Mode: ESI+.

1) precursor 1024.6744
small, 0-20% | 538.4003	682.6182	700.4175	782.5264 [C39H76NO14+]	844.5609 [C41H82NO16+]	862.4954
large, 20-100% | 520.4702	1006.6671 [C52H96NO17+ (loss of H2O)]
-> Tentative composition C52H98NO18+. This scan alone may not settle the call. (p = 0.71). Observed at 1068 s.

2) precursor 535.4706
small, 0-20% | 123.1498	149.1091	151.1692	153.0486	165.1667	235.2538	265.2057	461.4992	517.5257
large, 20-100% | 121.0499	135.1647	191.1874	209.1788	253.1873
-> Ion formula C34H63O4+; adduct and structure open. This scan alone may not settle the call. Some main peaks are unassigned, so the spectrum may be mixed. Observed at 1086 s.

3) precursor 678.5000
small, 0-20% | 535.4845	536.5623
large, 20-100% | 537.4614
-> Tentative composition C44H69ClNO2+. This scan alone may not settle the call. Observed at 1089 s.

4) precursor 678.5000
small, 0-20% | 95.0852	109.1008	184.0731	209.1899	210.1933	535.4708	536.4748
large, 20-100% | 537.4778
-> Tentative composition C44H69ClNO2+. This scan alone may not settle the call. Observed at 1088 s.

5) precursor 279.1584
large, 20-100% | 149.0232 [C8H5O3+]
-> Ion C16H23O4+, likely [M+H]+ of C16H22O4; structure open. Likely class: Benzene and substituted derivatives. (p = 0.77). Observed at 1074 s.
Ranked candidates for C16H22O4 [M+H]+: Dibutyl phthalate, CCCCOC(=O)c1ccccc1C(=O)OCCCC, p=27%; Diisobutyl phthalate, CC(C)COC(=O)c1ccccc1C(=O)OCC(C)C, p=8%; Octyl hydrogen phthalate, CCCCCCCCOC(=O)c1ccccc1C(=O)O, p=7%; other, p=58%

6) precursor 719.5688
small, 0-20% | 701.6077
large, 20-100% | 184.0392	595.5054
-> Tentative formulas, best first: C39H80N2O7P+ 0.12. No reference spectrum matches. Observed at 1062 s.

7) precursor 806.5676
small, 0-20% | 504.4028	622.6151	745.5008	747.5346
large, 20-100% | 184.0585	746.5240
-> Tentative composition C46H81NO8P+. Observed at 1083 s.

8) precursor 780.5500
small, 0-20% | 596.5369	597.5176	719.5214
large, 20-100% | 184.0560	720.4977 [C41H71NO7P+ (loss of C3H8O)]	721.5163 [C42H74O7P+ (loss of C2H5NO)]
-> Tentative composition C44H79NO8P+. (p = 0.82). Observed at 1066 s.

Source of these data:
Source: Homo sapiens
MS platform: LTQ Velos ETD
Study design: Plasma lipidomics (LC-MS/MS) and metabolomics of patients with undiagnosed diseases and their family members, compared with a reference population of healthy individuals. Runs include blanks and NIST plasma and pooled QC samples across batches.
Method: LC-MS/MS lipidomics, positive mode
Material: blood plasma
Clinical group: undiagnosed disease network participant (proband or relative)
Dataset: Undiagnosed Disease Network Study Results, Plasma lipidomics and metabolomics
Tags: metabolomics, lipidomics, rare disease, undiagnosed diseases, plasma
MassIVE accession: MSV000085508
